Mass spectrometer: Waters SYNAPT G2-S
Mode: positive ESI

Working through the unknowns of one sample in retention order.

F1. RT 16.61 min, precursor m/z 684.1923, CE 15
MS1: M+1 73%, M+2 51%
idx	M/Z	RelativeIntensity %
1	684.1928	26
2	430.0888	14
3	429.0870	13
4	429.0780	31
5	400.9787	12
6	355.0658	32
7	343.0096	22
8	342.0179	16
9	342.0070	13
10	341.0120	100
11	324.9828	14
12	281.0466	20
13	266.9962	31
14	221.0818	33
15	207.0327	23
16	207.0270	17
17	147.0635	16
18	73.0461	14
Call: Reads as siloxane background ion.

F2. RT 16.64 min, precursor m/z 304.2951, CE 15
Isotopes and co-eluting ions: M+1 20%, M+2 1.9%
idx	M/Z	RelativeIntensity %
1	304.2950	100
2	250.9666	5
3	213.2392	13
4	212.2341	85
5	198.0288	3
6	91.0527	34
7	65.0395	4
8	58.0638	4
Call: Formula candidates: C16H38N3O2+ (score 0.27, explains 58%).

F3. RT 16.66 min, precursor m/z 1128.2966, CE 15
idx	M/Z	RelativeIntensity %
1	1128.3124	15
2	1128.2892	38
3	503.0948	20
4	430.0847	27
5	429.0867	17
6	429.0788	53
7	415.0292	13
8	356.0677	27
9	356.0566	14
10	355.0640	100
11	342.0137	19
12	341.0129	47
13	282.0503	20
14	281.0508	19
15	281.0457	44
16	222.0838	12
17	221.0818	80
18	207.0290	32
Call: Reads as siloxane background ion.

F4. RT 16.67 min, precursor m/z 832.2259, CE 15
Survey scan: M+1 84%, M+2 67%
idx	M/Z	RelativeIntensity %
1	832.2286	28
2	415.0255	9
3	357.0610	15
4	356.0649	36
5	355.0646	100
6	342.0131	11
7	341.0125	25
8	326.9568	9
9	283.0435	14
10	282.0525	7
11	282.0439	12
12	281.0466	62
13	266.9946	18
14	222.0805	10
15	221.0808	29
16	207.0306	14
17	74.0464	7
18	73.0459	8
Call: Reads as siloxane background ion.

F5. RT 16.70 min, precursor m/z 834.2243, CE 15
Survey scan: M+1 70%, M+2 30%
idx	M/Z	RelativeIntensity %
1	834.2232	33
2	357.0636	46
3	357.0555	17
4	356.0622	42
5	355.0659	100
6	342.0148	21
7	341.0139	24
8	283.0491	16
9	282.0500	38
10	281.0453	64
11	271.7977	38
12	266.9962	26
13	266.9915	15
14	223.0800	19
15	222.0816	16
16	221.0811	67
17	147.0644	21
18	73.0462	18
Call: Reads as siloxane background ion.

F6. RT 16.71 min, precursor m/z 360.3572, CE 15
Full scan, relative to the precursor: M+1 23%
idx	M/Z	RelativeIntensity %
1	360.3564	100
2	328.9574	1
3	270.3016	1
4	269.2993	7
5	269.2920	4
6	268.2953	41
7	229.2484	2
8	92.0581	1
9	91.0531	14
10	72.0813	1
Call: Tentative composition C25H46N+. This scan alone may not settle the call.

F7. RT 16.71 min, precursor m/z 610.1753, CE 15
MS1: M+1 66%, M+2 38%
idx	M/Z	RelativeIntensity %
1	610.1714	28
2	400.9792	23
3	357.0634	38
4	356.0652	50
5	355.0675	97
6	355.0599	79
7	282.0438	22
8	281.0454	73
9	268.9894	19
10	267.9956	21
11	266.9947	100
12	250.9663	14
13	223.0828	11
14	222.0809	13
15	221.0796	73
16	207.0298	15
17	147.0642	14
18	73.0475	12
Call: Reads as siloxane background ion. This scan alone may not settle the call.

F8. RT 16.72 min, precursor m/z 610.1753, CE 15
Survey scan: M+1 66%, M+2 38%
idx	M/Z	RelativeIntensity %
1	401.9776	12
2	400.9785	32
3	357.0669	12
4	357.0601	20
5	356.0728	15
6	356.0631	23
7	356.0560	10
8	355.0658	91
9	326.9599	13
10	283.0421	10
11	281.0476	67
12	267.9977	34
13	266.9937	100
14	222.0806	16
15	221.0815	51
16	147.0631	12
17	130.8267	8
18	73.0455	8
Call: Reads as siloxane background ion. This scan alone may not settle the call.

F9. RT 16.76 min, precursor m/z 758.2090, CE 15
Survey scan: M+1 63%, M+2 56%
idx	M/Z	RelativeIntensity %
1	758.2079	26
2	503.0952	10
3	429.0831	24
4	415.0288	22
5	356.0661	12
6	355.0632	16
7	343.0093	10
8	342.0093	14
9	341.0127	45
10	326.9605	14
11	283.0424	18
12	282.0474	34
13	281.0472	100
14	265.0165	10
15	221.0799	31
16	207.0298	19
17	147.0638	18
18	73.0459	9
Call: Reads as siloxane background ion.

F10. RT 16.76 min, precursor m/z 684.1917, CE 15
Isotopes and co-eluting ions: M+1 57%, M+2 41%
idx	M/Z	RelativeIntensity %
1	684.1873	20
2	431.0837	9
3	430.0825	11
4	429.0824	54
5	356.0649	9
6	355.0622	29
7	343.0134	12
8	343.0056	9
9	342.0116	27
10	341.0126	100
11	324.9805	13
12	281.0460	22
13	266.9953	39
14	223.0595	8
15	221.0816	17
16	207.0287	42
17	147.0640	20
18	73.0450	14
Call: Reads as siloxane background ion.

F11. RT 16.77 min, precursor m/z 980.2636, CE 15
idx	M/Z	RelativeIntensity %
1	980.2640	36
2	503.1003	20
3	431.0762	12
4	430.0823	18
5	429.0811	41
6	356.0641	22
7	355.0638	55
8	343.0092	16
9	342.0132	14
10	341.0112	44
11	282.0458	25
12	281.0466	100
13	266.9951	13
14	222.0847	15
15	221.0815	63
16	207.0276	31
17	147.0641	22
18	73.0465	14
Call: Reads as siloxane background ion. This scan alone may not settle the call.

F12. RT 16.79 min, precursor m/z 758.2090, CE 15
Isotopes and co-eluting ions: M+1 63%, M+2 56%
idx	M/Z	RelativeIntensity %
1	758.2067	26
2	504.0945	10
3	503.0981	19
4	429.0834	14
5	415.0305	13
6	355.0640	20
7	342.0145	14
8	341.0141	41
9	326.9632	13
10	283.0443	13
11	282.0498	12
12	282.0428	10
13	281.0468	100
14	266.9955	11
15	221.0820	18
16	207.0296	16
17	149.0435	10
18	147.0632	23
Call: Reads as siloxane background ion.

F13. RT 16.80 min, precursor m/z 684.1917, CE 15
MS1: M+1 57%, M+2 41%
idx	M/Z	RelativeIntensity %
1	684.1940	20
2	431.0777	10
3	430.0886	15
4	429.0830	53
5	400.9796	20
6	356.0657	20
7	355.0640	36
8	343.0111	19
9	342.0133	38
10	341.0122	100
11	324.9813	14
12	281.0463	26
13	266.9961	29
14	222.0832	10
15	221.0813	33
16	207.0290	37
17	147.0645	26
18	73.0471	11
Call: Reads as siloxane background ion.

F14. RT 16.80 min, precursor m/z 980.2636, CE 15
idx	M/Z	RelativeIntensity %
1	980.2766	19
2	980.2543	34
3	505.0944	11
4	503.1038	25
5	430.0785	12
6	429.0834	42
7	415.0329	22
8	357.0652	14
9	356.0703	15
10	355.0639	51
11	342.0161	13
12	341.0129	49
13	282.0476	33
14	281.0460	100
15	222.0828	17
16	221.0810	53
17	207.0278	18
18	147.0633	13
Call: Reads as siloxane background ion. This scan alone may not settle the call.

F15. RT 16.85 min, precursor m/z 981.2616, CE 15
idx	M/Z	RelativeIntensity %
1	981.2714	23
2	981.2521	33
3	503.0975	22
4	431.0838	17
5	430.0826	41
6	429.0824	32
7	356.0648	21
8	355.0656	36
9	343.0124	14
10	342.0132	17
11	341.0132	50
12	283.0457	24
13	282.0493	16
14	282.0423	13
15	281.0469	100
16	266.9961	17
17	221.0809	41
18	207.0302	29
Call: Reads as siloxane background ion. This scan alone may not settle the call.

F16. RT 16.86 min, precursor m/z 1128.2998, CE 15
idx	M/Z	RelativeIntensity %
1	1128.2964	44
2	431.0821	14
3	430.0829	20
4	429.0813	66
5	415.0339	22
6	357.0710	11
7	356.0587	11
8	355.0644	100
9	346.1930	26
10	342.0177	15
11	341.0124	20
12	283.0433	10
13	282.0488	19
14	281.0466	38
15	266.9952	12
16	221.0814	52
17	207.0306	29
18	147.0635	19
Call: Reads as siloxane background ion. This scan alone may not settle the call.

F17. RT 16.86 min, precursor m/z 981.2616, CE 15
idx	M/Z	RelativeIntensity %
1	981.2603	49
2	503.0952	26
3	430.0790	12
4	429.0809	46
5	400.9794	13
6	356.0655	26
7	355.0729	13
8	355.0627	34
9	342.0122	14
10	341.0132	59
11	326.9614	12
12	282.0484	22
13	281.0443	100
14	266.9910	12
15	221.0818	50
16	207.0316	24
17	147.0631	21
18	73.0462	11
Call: Reads as siloxane background ion. This scan alone may not settle the call.

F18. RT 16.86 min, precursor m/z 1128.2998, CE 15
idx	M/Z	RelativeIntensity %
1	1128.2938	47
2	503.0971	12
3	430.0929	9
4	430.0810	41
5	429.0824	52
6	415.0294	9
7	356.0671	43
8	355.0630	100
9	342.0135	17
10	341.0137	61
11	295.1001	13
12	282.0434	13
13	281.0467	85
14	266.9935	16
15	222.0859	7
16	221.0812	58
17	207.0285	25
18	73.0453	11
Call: Reads as siloxane background ion.

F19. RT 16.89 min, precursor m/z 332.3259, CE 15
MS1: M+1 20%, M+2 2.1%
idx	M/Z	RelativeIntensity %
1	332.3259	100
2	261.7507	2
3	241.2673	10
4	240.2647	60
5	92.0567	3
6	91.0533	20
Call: Formula candidates: C18H42N3O2+ (score 0.10, explains 78%).

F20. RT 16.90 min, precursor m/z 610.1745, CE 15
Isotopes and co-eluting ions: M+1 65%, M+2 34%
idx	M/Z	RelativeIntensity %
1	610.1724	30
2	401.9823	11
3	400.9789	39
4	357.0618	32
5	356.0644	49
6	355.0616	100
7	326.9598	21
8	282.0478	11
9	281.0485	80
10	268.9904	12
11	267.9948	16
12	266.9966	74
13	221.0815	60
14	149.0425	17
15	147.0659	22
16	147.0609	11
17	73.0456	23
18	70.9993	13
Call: Reads as siloxane background ion. This scan alone may not settle the call.

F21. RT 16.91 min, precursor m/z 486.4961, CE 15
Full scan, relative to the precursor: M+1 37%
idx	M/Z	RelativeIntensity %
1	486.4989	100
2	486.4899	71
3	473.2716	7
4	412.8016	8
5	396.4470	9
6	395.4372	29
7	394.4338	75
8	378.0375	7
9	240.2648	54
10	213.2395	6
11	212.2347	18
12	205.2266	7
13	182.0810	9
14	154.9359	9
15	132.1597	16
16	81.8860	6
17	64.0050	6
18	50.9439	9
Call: Tentative composition C34H64N+. This scan alone may not settle the call.

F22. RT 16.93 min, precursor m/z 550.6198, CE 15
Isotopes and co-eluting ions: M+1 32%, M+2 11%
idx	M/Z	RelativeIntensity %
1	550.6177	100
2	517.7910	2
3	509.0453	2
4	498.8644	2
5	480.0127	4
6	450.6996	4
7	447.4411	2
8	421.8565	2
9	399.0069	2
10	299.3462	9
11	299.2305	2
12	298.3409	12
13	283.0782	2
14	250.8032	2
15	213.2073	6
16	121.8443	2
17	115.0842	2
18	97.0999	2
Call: No confident match or formula.

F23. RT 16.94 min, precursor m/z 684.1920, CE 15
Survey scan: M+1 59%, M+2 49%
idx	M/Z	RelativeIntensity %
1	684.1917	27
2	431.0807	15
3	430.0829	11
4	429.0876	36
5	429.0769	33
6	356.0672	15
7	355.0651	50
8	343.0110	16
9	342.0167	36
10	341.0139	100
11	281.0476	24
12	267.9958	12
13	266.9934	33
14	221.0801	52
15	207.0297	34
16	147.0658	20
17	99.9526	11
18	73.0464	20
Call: Reads as siloxane background ion.

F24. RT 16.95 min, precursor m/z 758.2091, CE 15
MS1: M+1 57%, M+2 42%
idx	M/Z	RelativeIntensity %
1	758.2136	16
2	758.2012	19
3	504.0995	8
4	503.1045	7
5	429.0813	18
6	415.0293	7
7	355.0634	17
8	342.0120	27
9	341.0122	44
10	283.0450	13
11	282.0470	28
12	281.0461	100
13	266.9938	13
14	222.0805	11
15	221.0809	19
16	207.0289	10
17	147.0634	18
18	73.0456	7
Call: Reads as siloxane background ion. This scan alone may not settle the call.

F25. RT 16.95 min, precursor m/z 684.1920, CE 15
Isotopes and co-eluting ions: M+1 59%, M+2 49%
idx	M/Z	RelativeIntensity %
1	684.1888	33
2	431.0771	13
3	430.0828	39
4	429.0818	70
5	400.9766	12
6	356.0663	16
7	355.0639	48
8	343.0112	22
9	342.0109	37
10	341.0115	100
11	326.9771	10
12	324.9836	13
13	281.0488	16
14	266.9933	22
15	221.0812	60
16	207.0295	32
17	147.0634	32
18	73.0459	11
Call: Reads as siloxane background ion.
